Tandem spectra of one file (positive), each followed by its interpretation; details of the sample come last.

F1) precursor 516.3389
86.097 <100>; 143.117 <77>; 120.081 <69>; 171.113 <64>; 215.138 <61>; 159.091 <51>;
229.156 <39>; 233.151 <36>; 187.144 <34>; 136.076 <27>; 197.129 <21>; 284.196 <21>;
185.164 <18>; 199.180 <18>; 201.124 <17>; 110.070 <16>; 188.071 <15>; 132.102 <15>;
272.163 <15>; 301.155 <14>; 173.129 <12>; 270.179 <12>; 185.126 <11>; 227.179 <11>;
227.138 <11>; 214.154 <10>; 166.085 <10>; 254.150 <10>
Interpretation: Ion C24H46N5O7+, likely [M+H]+ of C24H45N5O7; structure open. Likely class: Carboxylic acids and derivatives. This scan alone may not settle the call. (p = 0.85). Elutes at 4.3 min.

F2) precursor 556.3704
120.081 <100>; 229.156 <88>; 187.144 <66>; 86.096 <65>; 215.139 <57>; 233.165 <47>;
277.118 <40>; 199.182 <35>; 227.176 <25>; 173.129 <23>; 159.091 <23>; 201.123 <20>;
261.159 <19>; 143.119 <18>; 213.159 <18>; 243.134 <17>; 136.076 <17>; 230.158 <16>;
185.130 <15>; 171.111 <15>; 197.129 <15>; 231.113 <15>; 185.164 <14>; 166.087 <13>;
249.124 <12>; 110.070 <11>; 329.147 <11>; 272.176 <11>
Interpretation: Fragments with one fitting formula: 159.091 C10H11N2+, 136.076 C8H10NO+, 86.096 C5H12N+. Formula: undetermined. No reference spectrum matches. Elutes at 4.3 min.

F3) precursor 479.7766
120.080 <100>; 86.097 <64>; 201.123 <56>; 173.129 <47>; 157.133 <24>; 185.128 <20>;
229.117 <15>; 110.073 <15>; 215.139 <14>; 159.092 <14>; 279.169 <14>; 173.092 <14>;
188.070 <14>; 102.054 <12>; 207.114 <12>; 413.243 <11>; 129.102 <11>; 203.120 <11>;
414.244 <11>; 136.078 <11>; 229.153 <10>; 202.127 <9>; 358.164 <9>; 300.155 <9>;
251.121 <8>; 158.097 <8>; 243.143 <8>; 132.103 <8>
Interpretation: Fragments with one fitting formula: 173.129 C8H17N2O2+, 159.092 C10H11N2+, 86.097 C5H12N+. Formula: undetermined. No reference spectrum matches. Elutes at 4.3 min.

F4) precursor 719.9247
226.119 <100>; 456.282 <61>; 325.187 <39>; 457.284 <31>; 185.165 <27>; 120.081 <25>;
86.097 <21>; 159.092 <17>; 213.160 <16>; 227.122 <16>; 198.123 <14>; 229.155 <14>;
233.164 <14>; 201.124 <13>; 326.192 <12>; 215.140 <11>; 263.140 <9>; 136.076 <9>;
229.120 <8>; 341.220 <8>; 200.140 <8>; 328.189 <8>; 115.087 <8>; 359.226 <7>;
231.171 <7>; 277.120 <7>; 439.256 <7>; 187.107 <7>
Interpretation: Fragments with one fitting formula: 159.092 C10H11N2+, 136.076 C8H10NO+, 86.097 C5H12N+. Formula: undetermined. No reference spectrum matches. Elutes at 4.4 min.

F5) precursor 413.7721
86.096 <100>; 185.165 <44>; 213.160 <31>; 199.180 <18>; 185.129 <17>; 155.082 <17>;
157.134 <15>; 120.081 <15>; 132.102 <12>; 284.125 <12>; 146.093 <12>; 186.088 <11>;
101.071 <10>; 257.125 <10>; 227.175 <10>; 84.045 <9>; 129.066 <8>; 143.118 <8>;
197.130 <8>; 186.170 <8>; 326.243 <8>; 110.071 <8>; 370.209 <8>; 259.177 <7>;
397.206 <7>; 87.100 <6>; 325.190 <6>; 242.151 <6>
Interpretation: Fragments with one fitting formula: 157.134 C8H17N2O+, 155.082 C7H11N2O2+, 86.096 C5H12N+. Formula: undetermined. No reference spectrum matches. Elutes at 4.4 min.

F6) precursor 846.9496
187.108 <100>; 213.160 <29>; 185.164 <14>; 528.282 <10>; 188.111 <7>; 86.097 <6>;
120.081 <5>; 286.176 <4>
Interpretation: Fragments with one fitting formula: 86.097 C5H12N+. Formula: undetermined. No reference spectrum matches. Elutes at 4.4 min.

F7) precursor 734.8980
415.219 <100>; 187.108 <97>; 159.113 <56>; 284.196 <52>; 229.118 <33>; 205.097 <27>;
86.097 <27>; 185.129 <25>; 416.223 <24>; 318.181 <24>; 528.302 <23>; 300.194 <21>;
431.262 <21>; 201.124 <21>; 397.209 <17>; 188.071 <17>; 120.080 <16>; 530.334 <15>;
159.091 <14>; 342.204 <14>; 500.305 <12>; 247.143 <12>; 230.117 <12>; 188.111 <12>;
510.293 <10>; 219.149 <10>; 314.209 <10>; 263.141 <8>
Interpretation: Fragments with one fitting formula: 159.113 C7H15N2O2+, 86.097 C5H12N+. Formula: undetermined. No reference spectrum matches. Elutes at 4.4 min.

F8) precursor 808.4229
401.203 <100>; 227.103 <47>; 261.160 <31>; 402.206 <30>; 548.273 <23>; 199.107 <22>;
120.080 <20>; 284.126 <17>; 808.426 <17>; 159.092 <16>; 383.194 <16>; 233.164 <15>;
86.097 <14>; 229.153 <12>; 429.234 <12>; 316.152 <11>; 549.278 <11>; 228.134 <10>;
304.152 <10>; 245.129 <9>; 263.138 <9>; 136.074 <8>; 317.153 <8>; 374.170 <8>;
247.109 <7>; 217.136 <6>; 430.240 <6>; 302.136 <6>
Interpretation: Fragments with one fitting formula: 159.092 C10H11N2+. Formula: undetermined. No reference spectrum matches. Elutes at 4.5 min.

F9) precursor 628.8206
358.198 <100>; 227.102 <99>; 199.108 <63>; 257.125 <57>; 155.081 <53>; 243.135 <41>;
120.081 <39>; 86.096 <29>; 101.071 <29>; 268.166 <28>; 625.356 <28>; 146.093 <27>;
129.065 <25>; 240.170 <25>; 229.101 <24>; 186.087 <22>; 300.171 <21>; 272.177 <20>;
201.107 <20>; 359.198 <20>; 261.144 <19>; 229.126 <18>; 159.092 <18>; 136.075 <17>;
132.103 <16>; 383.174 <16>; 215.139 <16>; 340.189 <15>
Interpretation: Fragments with one fitting formula: 155.081 C7H11N2O2+, 101.071 C4H9N2O+, 86.096 C5H12N+. Formula: undetermined. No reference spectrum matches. Elutes at 4.5 min.

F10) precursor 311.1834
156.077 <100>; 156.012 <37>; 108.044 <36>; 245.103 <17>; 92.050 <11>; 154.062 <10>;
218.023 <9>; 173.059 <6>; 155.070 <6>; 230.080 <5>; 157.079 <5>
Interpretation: Fragments with one fitting formula: 156.077 C6H10N3O2+, 108.044 C6H6NO+, 92.050 C6H6N+. Formula: undetermined. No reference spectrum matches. Elutes at 4.6 min.

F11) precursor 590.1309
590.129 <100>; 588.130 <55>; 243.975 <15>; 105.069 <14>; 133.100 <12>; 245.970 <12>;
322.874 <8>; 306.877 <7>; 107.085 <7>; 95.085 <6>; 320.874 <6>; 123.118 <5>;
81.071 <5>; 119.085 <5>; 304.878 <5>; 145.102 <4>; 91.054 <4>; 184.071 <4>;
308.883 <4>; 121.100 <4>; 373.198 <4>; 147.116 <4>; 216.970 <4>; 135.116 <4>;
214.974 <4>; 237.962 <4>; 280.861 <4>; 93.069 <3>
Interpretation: Fragments with one fitting formula: 145.102 C11H13+, 95.085 C7H11+, 91.054 C7H7+. Formula: undetermined. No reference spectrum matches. Elutes at 4.8 min.

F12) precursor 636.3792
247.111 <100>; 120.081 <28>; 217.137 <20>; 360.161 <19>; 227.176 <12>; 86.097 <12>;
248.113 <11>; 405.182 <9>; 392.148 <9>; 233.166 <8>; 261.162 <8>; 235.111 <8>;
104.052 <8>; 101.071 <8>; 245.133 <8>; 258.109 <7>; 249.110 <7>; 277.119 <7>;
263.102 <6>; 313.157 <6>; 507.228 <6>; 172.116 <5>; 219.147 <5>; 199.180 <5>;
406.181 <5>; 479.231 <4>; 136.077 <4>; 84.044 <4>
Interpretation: Fragments: 405.182 C16H29N4O6S+, 235.111 C9H19N2O3S+, 233.166 C14H21N2O+, 227.176 C12H23N2O2+, 217.137 C10H21N2OS+, 86.097 C5H12N+. Tentatively CCC(C)C(NC(=O)C(CCSC)NC(=O)C(NC(=O)C(NC(=O)C(N)Cc1ccccc1)C(C)CC)C(C)CC)C(=O)O or a related isomer (C32H53N5O6S, [M+H]+). (p = 0.50). Elutes at 4.8 min.
Possible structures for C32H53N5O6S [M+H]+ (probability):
CCC(C)C(NC(=O)C(CCSC)NC(=O)C(NC(=O)C(NC(=O)C(N)Cc1ccccc1)C(C)CC)C(C)CC)C(=O)O: 0.15
CCC(C)C(NC(=O)C(NC(=O)C(CCSC)NC(=O)C(CC(C)C)NC(=O)C(N)Cc1ccccc1)C(C)CC)C(=O)O: 0.10
CCC(C)C(NC(=O)C(CC(C)C)NC(=O)C(CC(C)C)NC(=O)C(CCSC)NC(=O)C(N)Cc1ccccc1)C(=O)O: 0.03
CCC(C)C(NC(=O)C(N)CCSC)C(=O)NC(CC(C)C)C(=O)NC(Cc1ccccc1)C(=O)NC(CC(C)C)C(=O)O (in silico): 0.03
other: 0.69

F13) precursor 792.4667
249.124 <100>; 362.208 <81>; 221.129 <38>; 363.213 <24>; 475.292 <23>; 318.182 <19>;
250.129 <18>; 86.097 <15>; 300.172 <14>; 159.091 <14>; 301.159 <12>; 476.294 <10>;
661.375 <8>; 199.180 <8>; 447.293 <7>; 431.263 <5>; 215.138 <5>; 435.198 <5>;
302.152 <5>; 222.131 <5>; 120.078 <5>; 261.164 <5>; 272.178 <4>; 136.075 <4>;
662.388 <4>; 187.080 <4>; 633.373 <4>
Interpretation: Fragment formulas: 249.124 C13H17N2O3+, 221.129 C12H17N2O2+. Tentative composition C42H62N7O8+. (p = 0.80). Elutes at 5.0 min.

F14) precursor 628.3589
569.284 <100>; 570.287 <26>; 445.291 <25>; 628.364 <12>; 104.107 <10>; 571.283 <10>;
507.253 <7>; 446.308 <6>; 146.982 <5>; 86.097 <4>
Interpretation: Losses from the precursor: C3H9N to 569.284. Fragments with one fitting formula: 104.107 C5H14NO+. Formula: undetermined. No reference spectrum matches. Elutes at 5.4 min.

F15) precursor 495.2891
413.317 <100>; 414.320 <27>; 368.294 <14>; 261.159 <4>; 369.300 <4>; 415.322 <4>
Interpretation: Tentative formulas, best first: C26H43N2O5S+ (77% of fragment height). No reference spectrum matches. Elutes at 5.5 min.

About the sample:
Organism: Kyphosus
MS platform: maXis
Material: gut digesta
Gut section: midgut 4
Method: polar C18, ESI positive, DDA, maXis HD
Extract: 50% MeOH/H2O
Title: Fishgut Samples from Kona June 2019
Accession: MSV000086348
